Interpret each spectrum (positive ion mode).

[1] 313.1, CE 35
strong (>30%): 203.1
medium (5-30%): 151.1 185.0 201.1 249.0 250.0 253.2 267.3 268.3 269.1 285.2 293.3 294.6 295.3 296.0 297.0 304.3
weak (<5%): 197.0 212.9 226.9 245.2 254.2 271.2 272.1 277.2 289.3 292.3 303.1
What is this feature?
Ion formula probably C12H18NaO8+. The call may need more than this one scan. RT 852 s.

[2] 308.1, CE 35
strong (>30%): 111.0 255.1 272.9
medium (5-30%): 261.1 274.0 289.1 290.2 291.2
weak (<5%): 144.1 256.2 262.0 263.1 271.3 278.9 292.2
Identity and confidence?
Ion formula probably C12H22NO8+. The call may need more than this one scan. RT 850 s.

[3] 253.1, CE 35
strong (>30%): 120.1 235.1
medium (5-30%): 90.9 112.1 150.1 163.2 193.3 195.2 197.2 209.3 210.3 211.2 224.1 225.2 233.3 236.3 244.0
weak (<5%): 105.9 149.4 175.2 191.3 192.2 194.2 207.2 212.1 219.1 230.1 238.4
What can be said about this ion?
Ion formula probably C11H17N4O3+. The call may need more than this one scan. RT 851 s.

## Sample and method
Listed for the study as a whole: Medicago truncatula, blank sample
MS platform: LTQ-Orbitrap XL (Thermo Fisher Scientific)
Sample: treatment: 18O-labeled; cultivar: Jemalong A17; organism: Medicago truncatula; tissue: shoot
Title: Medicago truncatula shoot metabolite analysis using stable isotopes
